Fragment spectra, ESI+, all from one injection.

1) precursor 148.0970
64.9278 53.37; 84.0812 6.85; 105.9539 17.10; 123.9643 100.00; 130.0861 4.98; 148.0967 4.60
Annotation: The ion is C6H14NO3+. Some main peaks are unassigned, so the spectrum may be mixed. Elutes at 5.7 min.

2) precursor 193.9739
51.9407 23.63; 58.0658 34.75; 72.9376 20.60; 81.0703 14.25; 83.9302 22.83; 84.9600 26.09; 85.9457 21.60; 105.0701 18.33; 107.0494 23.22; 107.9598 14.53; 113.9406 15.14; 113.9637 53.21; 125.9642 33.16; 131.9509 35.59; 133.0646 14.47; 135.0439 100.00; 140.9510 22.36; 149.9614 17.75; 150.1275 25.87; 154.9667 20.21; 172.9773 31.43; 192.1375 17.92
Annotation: Reads as inorganic or metal-containing ion. Elutes at 5.7 min.

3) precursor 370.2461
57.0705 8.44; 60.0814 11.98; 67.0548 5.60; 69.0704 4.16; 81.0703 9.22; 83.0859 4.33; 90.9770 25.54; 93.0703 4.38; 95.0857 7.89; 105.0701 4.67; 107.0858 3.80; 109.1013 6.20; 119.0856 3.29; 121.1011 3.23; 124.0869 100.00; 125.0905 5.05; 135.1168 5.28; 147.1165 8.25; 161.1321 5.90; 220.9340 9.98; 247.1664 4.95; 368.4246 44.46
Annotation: By mass alone: 161.1321 C12H17+, 147.1165 C11H15+, 135.1168 C10H15+, 124.0869 C6H10N3+, 109.1013 C8H13+, 95.0857 C7H11+, 81.0703 C6H9+, 67.0548 C5H7+, 60.0814 C3H10N+, 57.0705 C4H9+. Elutes at 5.7 min.

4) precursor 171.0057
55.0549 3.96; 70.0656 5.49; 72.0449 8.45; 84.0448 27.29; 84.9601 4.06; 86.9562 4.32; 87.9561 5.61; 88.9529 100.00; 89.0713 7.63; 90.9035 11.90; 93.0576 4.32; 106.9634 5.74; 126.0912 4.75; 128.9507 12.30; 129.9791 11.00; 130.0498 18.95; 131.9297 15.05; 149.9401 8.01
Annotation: No annotation. Elutes at 5.7 min.

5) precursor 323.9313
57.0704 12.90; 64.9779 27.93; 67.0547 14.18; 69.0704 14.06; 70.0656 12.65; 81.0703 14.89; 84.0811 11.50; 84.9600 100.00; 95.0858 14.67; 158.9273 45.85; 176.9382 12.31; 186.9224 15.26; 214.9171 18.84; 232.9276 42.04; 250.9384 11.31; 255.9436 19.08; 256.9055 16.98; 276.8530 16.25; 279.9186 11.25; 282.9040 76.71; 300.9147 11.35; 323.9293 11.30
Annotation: Reads as inorganic or metal-containing ion. Elutes at 5.7 min.

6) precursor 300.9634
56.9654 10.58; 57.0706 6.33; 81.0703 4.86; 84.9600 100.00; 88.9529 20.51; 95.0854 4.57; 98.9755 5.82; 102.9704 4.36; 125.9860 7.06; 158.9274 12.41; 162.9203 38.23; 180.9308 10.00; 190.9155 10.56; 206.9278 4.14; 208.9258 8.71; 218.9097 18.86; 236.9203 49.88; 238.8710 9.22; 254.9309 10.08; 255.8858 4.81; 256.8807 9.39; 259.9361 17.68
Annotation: Reads as inorganic or metal-containing ion. Elutes at 5.8 min.

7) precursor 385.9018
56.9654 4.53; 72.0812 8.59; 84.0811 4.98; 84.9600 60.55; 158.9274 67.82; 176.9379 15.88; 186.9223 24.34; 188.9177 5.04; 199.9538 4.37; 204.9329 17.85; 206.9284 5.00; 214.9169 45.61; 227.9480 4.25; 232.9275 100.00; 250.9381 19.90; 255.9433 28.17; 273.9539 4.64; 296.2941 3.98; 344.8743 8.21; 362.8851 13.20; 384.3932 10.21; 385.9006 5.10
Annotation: Reads as inorganic or metal-containing ion. Elutes at 5.8 min.

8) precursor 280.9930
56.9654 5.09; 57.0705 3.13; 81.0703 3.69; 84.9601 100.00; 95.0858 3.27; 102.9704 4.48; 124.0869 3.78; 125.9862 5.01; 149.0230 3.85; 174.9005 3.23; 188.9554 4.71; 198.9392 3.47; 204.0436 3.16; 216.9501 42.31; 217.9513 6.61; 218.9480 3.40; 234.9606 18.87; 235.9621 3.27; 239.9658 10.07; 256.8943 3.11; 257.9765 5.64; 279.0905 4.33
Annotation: Reads as inorganic or metal-containing ion. Elutes at 5.8 min.

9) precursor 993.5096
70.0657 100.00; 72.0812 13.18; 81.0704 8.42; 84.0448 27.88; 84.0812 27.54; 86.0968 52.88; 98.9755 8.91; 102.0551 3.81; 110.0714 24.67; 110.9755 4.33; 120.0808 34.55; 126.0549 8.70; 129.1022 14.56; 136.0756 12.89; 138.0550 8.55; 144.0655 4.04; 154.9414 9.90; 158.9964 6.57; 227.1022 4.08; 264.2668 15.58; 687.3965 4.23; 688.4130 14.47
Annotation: By mass alone: 120.0808 C8H10N+, 110.0714 C5H8N3+, 86.0968 C5H12N+, 84.0812 C5H10N+, 84.0448 C4H6NO+, 81.0704 C6H9+, 72.0812 C4H10N+, 70.0657 C4H8N+. Possible markers: 120.0808 (phenylalanine immonium), 110.0714 (histidine immonium), 84.0812 (lysine or pipecolate immonium). Elutes at 5.8 min.

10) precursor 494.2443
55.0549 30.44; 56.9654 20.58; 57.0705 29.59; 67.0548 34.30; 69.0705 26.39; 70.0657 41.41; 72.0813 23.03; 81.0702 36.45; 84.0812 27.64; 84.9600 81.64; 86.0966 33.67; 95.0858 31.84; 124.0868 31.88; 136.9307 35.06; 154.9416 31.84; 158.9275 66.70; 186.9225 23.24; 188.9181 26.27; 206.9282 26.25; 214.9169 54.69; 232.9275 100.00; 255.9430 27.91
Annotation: By mass alone: 124.0868 C6H10N3+, 95.0858 C7H11+, 86.0966 C5H12N+, 84.0812 C5H10N+, 81.0702 C6H9+, 72.0813 C4H10N+, 70.0657 C4H8N+, 69.0705 C5H9+, 67.0548 C5H7+, 57.0705 C4H9+, 55.0549 C4H7+. Possible markers: 86.0966 (leucine or isoleucine immonium), 84.0812 (lysine or pipecolate immonium), 70.0657 (proline immonium). Elutes at 5.8 min.

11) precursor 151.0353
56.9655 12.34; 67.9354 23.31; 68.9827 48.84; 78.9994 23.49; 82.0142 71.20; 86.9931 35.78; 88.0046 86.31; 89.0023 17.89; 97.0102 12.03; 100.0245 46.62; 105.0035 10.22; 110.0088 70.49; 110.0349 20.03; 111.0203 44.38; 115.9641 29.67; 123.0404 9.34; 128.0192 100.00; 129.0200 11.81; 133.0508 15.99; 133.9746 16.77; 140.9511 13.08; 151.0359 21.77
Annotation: Unassigned. Elutes at 5.8 min.

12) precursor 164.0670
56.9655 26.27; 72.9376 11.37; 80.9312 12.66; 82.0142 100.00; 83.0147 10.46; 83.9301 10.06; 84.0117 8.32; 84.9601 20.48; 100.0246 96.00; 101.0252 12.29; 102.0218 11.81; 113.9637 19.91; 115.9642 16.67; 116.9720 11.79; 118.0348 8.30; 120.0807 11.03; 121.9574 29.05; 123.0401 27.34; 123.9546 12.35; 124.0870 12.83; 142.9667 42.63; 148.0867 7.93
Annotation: Unassigned. Elutes at 5.8 min.

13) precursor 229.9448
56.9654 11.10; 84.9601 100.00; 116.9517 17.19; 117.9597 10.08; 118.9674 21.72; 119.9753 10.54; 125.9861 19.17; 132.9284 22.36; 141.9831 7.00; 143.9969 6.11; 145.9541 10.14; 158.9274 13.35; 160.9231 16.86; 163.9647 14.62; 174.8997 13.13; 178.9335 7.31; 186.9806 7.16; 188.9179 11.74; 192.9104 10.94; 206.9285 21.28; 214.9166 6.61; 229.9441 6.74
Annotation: Reads as inorganic or metal-containing ion. Elutes at 5.8 min.

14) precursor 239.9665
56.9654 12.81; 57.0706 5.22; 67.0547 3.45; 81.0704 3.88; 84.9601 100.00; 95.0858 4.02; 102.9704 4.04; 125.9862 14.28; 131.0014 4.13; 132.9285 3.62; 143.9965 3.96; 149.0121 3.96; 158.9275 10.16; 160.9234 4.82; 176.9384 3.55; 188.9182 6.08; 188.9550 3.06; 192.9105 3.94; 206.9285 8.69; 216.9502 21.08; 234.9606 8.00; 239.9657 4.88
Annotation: Reads as inorganic or metal-containing ion. Elutes at 5.8 min.

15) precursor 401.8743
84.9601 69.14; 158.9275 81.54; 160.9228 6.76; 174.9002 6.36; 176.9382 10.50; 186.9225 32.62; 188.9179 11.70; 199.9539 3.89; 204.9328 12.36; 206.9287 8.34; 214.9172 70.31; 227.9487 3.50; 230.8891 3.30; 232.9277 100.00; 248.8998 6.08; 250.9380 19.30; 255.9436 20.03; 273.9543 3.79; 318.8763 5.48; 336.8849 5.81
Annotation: Reads as inorganic or metal-containing ion. Elutes at 5.9 min.

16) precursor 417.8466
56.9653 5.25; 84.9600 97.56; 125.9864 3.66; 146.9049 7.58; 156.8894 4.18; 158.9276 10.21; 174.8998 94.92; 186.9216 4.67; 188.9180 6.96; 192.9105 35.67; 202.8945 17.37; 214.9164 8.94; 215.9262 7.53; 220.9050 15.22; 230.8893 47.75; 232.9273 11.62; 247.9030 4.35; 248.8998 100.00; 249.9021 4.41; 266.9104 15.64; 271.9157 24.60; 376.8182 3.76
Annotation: Reads as inorganic or metal-containing ion. Elutes at 5.9 min.

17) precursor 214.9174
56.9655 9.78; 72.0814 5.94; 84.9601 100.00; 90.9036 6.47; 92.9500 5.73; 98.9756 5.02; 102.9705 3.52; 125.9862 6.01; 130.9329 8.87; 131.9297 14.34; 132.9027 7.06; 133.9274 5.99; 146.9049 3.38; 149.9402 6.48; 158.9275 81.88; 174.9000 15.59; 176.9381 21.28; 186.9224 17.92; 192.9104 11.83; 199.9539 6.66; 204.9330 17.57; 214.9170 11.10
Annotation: Reads as inorganic or metal-containing ion. Elutes at 5.9 min.

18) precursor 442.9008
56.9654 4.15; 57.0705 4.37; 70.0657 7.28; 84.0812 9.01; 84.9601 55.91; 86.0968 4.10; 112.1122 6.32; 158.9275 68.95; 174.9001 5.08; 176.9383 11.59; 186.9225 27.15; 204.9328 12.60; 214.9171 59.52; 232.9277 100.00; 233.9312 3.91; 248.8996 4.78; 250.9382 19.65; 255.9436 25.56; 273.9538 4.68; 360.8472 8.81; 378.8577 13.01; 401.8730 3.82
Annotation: Reads as inorganic or metal-containing ion. Elutes at 5.9 min.

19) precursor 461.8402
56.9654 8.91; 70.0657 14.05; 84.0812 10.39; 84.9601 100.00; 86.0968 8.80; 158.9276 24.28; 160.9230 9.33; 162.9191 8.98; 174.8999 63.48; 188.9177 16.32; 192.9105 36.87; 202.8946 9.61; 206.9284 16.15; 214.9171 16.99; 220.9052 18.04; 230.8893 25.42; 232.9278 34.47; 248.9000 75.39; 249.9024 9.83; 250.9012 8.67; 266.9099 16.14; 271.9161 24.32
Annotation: Reads as inorganic or metal-containing ion. Elutes at 5.9 min.

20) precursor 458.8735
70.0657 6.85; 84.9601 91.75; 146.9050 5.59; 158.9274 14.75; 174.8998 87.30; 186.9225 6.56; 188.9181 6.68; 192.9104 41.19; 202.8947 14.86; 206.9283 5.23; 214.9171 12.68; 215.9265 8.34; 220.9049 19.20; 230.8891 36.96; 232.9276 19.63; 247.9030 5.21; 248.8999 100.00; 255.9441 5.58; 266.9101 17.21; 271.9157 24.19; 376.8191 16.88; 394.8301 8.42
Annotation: Reads as inorganic or metal-containing ion. Elutes at 5.9 min.

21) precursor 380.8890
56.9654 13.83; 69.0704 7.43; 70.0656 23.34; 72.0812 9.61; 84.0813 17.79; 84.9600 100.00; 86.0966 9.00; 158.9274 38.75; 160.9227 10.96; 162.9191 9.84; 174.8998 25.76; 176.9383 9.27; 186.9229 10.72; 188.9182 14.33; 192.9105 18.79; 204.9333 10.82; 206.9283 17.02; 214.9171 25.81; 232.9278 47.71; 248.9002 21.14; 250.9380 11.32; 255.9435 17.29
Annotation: Reads as inorganic or metal-containing ion. Elutes at 5.9 min.

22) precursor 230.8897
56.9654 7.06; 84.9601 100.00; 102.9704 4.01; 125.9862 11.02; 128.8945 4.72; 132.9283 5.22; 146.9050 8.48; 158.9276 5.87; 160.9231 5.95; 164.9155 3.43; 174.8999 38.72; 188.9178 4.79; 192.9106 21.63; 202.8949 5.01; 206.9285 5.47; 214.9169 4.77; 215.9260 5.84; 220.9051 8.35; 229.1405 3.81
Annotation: Reads as inorganic or metal-containing ion. Elutes at 5.9 min.

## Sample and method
MS platform: Q Exactive Plus
Preparation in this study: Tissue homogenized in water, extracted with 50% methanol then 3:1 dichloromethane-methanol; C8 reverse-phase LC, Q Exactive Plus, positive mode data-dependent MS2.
Run type: standard
Method: C8 reverse phase, positive mode ddMS2, Q Exactive Plus
Title: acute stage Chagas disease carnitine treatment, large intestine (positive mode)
